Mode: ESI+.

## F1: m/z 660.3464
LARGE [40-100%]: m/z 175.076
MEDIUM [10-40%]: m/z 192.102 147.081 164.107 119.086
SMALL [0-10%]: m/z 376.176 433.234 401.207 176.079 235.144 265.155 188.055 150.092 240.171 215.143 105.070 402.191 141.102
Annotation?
Fragments with one fitting formula: 164.107 C10H14NO+, 119.086 C9H11+. No confident formula. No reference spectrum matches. Retention 246 s.

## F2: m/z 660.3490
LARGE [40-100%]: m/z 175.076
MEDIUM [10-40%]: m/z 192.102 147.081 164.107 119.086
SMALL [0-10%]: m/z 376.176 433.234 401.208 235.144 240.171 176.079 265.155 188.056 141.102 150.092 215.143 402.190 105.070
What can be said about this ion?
Fragments with one fitting formula: 164.107 C10H14NO+, 119.086 C9H11+. Formula candidates: C34H50N3O10+ 0.15. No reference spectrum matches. Retention 247 s.

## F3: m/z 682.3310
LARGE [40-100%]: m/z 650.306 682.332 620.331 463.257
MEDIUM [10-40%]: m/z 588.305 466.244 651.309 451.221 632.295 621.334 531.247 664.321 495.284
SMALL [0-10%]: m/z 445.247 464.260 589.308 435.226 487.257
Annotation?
Losses from the precursor: H2O to 664.321, CH4O to 650.306. No confident formula. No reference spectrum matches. Retention 247 s.

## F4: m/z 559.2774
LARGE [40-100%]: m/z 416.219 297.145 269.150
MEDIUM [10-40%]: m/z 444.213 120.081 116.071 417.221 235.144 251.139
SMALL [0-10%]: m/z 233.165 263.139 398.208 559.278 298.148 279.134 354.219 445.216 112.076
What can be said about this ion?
C28H39N4O8+; most likely C28H38N4O8 as [M+H]+. No structure assigned. Retention 249 s.
Peaks: m/z 116.071 C5H10NO2+; m/z 233.165 C14H21N2O+; m/z 235.144 C13H19N2O2+; m/z 251.139 C13H19N2O3+; m/z 263.139 C14H19N2O3+; m/z 269.150 C13H21N2O4+; m/z 279.134 C14H19N2O4+; m/z 297.145 C14H21N2O5+; m/z 354.219 C21H28N3O2+; m/z 398.208 C22H28N3O4+; m/z 416.219 C22H30N3O5+; m/z 444.213 C23H30N3O6+; m/z 559.278 C28H39N4O8+ (precursor)

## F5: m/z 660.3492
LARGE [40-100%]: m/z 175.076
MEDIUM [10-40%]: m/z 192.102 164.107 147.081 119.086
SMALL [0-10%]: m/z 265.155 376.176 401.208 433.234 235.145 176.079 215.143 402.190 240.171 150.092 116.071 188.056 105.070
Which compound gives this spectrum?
Fragments with one fitting formula: 164.107 C10H14NO+, 119.086 C9H11+. Formula candidates: C34H50N3O10+ 0.15. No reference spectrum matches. Retention 252 s.

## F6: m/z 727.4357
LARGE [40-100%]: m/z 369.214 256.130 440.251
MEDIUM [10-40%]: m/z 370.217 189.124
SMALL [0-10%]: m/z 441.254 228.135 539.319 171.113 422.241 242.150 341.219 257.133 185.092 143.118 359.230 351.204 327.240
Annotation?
C33H59N8O10+; most likely C33H58N8O10 as [M+H]+. No structure assigned. Retention 253 s.
Peaks: m/z 171.113 C8H15N2O2+; m/z 189.124 C8H17N2O3+; m/z 228.135 C10H18N3O3+; m/z 242.150 C11H20N3O3+; m/z 256.130 C11H18N3O4+; m/z 539.319 C25H43N6O7+

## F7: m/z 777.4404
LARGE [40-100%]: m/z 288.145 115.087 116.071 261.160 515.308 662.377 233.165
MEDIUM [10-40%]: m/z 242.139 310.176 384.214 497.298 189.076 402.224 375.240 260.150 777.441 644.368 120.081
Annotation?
Fragments with one fitting formula: 116.071 C5H10NO2+, 115.087 C5H11N2O+. No confident formula. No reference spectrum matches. Retention 255 s.

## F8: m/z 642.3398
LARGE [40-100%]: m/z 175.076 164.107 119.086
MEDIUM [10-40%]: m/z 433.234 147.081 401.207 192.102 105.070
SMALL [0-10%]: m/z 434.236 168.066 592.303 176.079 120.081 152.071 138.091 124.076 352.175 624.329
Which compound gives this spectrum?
Fragments with one fitting formula: 168.066 C8H10NO3+, 164.107 C10H14NO+, 152.071 C8H10NO2+, 138.091 C8H12NO+, 124.076 C7H10NO+, 119.086 C9H11+, 105.070 C8H9+. Formula candidates: C34H48N3O9+ 0.14. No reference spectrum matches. Retention 255 s.

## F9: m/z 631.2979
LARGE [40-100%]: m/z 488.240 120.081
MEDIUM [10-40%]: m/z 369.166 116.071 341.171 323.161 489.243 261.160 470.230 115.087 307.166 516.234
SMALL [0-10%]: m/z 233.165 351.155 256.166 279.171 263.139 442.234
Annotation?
C31H43N4O10+; most likely C31H42N4O10 as [M+H]+. No structure assigned. Retention 259 s.
Peaks: m/z 115.087 C5H11N2O+; m/z 116.071 C5H10NO2+; m/z 233.165 C14H21N2O+; m/z 256.166 C12H22N3O3+; m/z 261.160 C15H21N2O2+; m/z 263.139 C14H19N2O3+; m/z 279.171 C15H23N2O3+; m/z 307.166 C16H23N2O4+; m/z 323.161 C16H23N2O5+; m/z 341.171 C16H25N2O6+; m/z 351.155 C17H23N2O6+; m/z 369.166 C17H25N2O7+; m/z 470.230 C25H32N3O6+; m/z 488.240 C25H34N3O7+; m/z 516.234 C26H34N3O8+

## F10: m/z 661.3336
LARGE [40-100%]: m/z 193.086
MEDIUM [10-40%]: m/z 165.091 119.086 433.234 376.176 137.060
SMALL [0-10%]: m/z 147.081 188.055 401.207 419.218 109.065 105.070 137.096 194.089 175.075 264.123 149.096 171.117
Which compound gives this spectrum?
Fragments with one fitting formula: 171.117 C13H15+, 149.096 C10H13O+, 137.096 C9H13O+, 119.086 C9H11+, 109.065 C7H9O+, 105.070 C8H9+. Formula candidates: C34H49N2O11+ 0.25. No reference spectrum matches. Retention 259 s.

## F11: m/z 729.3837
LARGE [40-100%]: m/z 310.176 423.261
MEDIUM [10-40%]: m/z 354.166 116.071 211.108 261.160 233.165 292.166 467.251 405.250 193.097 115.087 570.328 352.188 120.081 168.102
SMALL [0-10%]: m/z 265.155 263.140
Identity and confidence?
Fragments with one fitting formula: 168.102 C9H14NO2+, 116.071 C5H10NO2+, 115.087 C5H11N2O+. No confident formula. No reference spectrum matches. Retention 261 s.

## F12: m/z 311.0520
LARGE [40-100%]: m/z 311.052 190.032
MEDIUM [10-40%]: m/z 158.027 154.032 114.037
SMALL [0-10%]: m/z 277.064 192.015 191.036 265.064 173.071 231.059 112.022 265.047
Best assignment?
Likely O=C(O)C1CSC(C2CSC(c3ccccc3O)=N2)N1 (C13H14N2O3S2, [M+H]+). Retention 261 s.
Candidates for C13H14N2O3S2 [M+H]+, with the chance of each: 75% O=C(O)C1CSC(C2CSC(c3ccccc3O)=N2)N1; 25% not listed
Peaks: m/z 114.037 C5H8NS+; m/z 154.032 C7H8NOS+; m/z 158.027 C6H8NO2S+; m/z 190.032 C10H8NOS+; m/z 192.015 C6H10NO2S2+; m/z 265.064 C12H13N2O3S+ (CH2S lost); m/z 277.064 C13H13N2O3S+ (H2S lost); m/z 311.052 C13H15N2O3S2+ (precursor)

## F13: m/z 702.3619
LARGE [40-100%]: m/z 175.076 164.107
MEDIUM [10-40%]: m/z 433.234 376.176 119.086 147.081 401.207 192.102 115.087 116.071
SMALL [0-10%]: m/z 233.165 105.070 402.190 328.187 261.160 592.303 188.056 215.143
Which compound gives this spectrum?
Fragments with one fitting formula: 164.107 C10H14NO+, 119.086 C9H11+, 116.071 C5H10NO2+, 115.087 C5H11N2O+, 105.070 C8H9+. No confident formula. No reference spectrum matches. Retention 262 s.

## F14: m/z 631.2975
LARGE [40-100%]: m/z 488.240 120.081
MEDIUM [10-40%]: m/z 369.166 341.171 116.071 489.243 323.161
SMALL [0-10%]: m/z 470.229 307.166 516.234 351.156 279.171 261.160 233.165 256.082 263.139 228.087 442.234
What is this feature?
C31H43N4O10+; most likely C31H42N4O10 as [M+H]+. No structure assigned. Retention 264 s.
Peaks: m/z 116.071 C5H10NO2+; m/z 228.087 C10H14NO5+; m/z 233.165 C14H21N2O+; m/z 256.082 C11H14NO6+; m/z 261.160 C15H21N2O2+; m/z 263.139 C14H19N2O3+; m/z 279.171 C15H23N2O3+; m/z 307.166 C16H23N2O4+; m/z 323.161 C16H23N2O5+; m/z 341.171 C16H25N2O6+; m/z 351.156 C17H23N2O6+; m/z 369.166 C17H25N2O7+; m/z 442.234 C24H32N3O5+; m/z 470.229 C25H32N3O6+; m/z 488.240 C25H34N3O7+; m/z 516.234 C26H34N3O8+

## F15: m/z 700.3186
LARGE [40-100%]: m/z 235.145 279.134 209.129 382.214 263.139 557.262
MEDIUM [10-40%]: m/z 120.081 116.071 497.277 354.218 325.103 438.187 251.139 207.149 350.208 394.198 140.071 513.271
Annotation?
Fragments with one fitting formula: 140.071 C7H10NO2+, 116.071 C5H10NO2+. No confident formula. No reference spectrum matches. Retention 265 s.

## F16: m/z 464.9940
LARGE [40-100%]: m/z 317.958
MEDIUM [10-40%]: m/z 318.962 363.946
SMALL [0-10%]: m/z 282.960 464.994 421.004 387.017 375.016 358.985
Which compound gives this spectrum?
Formula candidates: C10H15N2O15P2+ 0.31. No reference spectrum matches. Retention 269 s.

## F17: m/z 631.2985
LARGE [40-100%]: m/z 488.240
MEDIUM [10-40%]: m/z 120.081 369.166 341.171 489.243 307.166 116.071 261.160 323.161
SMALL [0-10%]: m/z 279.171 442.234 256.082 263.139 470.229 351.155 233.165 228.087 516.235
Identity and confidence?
C31H43N4O10+; most likely C31H42N4O10 as [M+H]+. No structure assigned. Retention 270 s.
Peaks: m/z 116.071 C5H10NO2+; m/z 256.082 C11H14NO6+; m/z 261.160 C15H21N2O2+; m/z 263.139 C14H19N2O3+; m/z 279.171 C15H23N2O3+; m/z 307.166 C16H23N2O4+; m/z 323.161 C16H23N2O5+; m/z 341.171 C16H25N2O6+; m/z 351.155 C17H23N2O6+; m/z 369.166 C17H25N2O7+; m/z 442.234 C24H32N3O5+; m/z 470.229 C25H32N3O6+; m/z 488.240 C25H34N3O7+

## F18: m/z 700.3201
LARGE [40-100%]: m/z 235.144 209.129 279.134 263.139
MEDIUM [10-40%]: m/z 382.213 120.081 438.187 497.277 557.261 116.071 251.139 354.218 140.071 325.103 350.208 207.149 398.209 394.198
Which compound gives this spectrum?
Fragments with one fitting formula: 140.071 C7H10NO2+, 116.071 C5H10NO2+. No confident formula. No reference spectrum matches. Retention 270 s.

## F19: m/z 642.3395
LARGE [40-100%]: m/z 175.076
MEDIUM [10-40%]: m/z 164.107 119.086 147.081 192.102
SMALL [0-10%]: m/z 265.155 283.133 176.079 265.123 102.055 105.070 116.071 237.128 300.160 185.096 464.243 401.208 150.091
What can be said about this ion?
Fragments with one fitting formula: 164.107 C10H14NO+, 119.086 C9H11+, 105.070 C8H9+, 102.055 C4H8NO2+. Formula candidates: C34H48N3O9+ 0.10. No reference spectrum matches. Retention 271 s.

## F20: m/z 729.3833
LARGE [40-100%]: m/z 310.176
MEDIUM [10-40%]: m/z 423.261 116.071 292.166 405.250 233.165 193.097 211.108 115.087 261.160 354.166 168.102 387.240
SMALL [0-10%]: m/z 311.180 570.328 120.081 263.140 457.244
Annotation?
Fragments with one fitting formula: 116.071 C5H10NO2+, 115.087 C5H11N2O+. No confident formula. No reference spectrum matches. Retention 272 s.

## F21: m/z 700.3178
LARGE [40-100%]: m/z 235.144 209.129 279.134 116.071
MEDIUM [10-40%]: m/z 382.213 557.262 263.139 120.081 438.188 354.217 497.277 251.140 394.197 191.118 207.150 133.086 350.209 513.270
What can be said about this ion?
Fragments with one fitting formula: 133.086 C6H13O3+, 116.071 C5H10NO2+. No confident formula. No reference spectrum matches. Retention 273 s.

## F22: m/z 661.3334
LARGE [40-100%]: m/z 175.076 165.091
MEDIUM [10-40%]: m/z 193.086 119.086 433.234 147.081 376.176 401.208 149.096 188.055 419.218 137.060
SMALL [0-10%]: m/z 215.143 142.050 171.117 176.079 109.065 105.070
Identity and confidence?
Fragments with one fitting formula: 171.117 C13H15+, 149.096 C10H13O+, 142.050 C6H8NO3+, 119.086 C9H11+, 109.065 C7H9O+, 105.070 C8H9+. Formula candidates: C34H49N2O11+ 0.26. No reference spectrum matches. Retention 275 s.

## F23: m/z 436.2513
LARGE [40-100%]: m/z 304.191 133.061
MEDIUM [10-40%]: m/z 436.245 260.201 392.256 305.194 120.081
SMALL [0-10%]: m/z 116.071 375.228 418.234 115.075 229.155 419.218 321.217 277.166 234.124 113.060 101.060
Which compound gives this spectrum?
Fragments with one fitting formula: 116.071 C5H10NO2+, 115.075 C6H11O2+. No confident formula. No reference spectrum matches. Retention 275 s.

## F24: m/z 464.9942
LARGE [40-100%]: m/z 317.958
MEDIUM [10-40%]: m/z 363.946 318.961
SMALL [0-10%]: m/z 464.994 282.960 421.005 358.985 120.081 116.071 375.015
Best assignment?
Formula candidates: C10H15N2O15P2+ 0.29. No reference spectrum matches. Retention 275 s.

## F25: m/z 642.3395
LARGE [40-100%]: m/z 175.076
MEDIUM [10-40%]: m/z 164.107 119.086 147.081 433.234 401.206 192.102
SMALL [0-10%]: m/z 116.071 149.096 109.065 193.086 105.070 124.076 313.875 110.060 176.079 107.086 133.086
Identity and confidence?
Fragments with one fitting formula: 164.107 C10H14NO+, 149.096 C10H13O+, 124.076 C7H10NO+, 119.086 C9H11+, 116.071 C5H10NO2+, 110.060 C6H8NO+, 109.065 C7H9O+, 105.070 C8H9+. No confident formula. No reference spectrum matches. Retention 277 s.

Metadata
Species: Brevibacillus sp. BC25
Mass spectrometer: Q Exactive
Material: culture supernatant
Medium: R2A
Strain: Brevibacillus sp. BC25
Method: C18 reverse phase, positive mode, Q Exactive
Extract: methanol-water (1:1)
Project: Populus trees 153 microbial isolates
Tags: Populus tree, Plant-microbiome
